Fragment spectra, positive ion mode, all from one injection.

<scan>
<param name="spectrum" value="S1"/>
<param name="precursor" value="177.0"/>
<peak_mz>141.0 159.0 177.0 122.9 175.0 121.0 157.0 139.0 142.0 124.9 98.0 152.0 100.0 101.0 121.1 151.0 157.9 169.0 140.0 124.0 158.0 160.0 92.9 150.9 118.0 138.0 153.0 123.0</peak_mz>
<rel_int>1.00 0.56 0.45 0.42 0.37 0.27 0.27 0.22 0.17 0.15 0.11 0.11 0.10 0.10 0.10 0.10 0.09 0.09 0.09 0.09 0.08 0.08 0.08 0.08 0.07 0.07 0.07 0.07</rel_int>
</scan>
Reads as inorganic or metal-containing ion. A better scan would help confirm this. Retention 2.2 min.

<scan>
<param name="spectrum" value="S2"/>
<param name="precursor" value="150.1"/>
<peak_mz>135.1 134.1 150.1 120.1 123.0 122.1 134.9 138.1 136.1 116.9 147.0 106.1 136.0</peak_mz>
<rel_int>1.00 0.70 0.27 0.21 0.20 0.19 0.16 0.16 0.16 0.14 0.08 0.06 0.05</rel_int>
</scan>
Composition C10H16N+; not identified further. Class: Pyridines and derivatives. A better scan would help confirm this. Retention 1.7 min.

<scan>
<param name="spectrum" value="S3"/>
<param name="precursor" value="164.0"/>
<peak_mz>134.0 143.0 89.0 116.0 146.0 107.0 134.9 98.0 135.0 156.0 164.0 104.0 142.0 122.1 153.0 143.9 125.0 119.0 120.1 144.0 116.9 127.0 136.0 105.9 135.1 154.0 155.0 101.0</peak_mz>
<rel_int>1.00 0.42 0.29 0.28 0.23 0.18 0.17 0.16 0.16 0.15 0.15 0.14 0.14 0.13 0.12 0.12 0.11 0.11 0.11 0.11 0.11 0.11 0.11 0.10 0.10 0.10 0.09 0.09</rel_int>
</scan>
Reads as inorganic or metal-containing ion. A better scan would help confirm this. Retention 3.0 min.

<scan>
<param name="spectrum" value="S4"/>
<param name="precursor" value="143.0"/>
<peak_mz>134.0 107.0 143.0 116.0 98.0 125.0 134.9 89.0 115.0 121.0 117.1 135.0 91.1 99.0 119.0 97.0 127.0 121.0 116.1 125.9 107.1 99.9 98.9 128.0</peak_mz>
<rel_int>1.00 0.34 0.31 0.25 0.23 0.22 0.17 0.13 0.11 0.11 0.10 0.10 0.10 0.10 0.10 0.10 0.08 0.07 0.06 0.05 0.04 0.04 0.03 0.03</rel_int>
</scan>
Reads as inorganic or metal-containing ion. Retention 1.8 min.

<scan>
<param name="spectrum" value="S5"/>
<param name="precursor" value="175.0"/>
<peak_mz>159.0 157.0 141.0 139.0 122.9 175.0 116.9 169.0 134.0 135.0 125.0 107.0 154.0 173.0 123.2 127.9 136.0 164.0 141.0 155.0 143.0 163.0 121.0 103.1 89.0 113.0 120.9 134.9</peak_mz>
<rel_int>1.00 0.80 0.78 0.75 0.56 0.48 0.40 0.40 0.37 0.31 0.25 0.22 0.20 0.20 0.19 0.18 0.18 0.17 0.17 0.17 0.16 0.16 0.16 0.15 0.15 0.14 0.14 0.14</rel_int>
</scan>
Reads as inorganic or metal-containing ion. A better scan would help confirm this. Retention 3.2 min.

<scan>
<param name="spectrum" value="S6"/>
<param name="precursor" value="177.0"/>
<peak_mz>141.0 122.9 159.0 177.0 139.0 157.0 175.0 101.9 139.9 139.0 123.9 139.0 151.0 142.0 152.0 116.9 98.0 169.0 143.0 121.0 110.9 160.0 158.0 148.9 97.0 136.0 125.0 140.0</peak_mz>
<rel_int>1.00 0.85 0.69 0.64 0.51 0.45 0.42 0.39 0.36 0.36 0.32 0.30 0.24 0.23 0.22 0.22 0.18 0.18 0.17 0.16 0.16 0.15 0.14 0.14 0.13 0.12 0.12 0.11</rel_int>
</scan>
Reads as inorganic or metal-containing ion. Retention 3.8 min.

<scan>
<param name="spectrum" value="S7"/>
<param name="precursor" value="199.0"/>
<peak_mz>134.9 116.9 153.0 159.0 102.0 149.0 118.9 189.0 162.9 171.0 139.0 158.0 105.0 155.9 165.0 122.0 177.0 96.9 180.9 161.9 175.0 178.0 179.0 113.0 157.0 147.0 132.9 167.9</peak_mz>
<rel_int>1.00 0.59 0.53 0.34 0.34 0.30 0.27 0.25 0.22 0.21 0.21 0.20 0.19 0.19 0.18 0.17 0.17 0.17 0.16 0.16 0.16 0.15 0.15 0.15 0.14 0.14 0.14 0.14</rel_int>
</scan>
Reads as inorganic or metal-containing ion. A better scan would help confirm this. Retention 2.0 min.

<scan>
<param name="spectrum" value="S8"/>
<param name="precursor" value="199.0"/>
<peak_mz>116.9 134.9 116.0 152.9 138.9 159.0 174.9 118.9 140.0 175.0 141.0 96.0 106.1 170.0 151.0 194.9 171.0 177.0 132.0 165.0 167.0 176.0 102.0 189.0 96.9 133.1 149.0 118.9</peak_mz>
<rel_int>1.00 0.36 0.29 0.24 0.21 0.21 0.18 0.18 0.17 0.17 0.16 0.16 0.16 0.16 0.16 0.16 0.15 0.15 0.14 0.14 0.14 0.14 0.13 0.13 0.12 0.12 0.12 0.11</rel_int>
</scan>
Reads as inorganic or metal-containing ion. A better scan would help confirm this. Retention 2.5 min.

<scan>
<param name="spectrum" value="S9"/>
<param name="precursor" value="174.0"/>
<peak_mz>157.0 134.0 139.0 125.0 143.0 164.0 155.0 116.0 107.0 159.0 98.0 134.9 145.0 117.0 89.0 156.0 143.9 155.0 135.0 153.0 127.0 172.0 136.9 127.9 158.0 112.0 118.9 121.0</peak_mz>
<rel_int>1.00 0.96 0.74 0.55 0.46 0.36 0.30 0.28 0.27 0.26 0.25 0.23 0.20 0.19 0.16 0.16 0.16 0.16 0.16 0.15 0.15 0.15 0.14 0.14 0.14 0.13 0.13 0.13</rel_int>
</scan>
Reads as inorganic or metal-containing ion. A better scan would help confirm this. Retention 1.8 min.

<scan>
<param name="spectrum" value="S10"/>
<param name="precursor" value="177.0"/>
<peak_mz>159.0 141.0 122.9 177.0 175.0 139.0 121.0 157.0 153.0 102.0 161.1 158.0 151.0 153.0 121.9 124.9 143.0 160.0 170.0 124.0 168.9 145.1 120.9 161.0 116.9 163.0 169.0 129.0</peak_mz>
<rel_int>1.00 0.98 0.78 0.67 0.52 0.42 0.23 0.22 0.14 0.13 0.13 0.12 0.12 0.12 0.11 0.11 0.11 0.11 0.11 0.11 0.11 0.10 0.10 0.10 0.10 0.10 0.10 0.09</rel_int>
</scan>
Reads as inorganic or metal-containing ion. Retention 2.7 min.

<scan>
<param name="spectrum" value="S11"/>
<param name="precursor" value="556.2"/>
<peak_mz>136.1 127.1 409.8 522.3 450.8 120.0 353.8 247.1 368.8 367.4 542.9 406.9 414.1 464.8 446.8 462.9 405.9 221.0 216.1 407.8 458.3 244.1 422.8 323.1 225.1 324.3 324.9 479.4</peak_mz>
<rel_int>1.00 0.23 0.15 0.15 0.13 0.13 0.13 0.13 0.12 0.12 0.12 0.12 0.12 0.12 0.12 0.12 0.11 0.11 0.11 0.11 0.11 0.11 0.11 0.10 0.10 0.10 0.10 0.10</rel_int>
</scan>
Ion formula probably C20H27N7O10P+. Retention 2.8 min.

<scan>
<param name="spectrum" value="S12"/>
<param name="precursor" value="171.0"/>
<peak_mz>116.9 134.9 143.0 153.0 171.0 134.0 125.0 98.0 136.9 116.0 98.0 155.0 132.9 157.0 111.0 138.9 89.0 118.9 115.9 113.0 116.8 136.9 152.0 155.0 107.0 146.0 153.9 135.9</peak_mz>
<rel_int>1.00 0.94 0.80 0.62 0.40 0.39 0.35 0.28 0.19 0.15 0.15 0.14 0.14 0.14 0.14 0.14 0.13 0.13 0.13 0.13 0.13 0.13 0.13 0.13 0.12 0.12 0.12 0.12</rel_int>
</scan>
Reads as inorganic or metal-containing ion. Retention 1.7 min.

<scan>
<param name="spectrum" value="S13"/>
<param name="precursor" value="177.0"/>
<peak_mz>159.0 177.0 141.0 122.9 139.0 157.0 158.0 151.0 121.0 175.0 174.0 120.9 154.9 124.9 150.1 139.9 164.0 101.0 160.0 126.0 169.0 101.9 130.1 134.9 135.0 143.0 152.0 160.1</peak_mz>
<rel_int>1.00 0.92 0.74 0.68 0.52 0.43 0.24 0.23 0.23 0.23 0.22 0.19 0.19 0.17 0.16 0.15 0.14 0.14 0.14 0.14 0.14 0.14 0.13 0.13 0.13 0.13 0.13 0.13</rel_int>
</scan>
Reads as inorganic or metal-containing ion. Retention 3.2 min.

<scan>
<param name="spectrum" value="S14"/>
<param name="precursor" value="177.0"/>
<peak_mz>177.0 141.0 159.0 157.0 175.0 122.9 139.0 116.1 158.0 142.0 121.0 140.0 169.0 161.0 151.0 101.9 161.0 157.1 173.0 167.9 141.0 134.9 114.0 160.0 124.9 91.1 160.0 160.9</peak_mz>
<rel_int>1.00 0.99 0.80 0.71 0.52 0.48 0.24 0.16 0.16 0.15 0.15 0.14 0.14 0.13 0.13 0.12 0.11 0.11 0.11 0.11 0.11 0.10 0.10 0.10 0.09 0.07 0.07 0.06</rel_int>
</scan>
Reads as inorganic or metal-containing ion. Retention 1.6 min.

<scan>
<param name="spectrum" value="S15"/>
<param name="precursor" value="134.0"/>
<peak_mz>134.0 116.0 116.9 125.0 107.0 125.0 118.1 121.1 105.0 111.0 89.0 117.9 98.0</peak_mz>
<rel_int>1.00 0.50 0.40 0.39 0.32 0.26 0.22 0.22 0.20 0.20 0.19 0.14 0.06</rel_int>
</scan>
Reads as inorganic or metal-containing ion. A better scan would help confirm this. Retention 2.7 min.

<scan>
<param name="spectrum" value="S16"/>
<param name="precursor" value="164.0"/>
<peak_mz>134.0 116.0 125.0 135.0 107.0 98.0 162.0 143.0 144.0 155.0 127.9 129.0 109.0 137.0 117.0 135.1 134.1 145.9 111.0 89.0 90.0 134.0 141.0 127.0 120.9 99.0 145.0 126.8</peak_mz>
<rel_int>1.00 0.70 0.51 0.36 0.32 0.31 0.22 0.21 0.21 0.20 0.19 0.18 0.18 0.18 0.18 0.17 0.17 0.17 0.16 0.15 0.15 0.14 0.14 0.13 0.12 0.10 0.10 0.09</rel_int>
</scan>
Reads as inorganic or metal-containing ion. A better scan would help confirm this. Retention 2.1 min.

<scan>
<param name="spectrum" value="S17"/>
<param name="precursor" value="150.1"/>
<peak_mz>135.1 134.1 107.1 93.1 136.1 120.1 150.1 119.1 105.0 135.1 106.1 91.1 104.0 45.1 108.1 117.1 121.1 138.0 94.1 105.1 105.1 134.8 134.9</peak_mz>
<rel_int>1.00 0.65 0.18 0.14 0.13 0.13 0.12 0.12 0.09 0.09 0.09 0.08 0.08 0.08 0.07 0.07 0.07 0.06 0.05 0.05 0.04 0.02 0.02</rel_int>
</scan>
Ion formula probably C10H16N+. Retention 3.3 min.

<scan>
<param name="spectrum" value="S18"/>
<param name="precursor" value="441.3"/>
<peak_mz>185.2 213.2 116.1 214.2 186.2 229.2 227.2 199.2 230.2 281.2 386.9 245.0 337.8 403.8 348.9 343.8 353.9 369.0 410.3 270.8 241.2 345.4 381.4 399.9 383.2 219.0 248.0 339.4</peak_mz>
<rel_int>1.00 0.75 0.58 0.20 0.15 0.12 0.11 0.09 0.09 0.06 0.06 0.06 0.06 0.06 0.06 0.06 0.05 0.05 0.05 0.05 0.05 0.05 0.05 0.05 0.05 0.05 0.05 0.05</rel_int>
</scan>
Likely formula C22H40N4O5 ([M+H]+, ion C22H41N4O5+). A better scan would help confirm this. Retention 3.5 min.

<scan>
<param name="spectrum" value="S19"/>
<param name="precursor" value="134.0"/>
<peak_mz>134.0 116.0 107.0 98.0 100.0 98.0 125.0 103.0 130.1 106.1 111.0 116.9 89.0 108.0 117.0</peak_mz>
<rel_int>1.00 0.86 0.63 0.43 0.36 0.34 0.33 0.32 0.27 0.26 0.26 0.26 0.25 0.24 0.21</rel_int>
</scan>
Reads as inorganic or metal-containing ion. A better scan would help confirm this. Retention 1.6 min.

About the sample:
Sample origin: Acropora yongei
Instrument: maXis
Study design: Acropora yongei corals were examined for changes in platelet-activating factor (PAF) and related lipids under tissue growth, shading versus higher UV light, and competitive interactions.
Sample metadata: extract: 70% methanol; material: coral tissue extract; method: C18 UPLC, positive ESI, maXis Q-TOF
Project: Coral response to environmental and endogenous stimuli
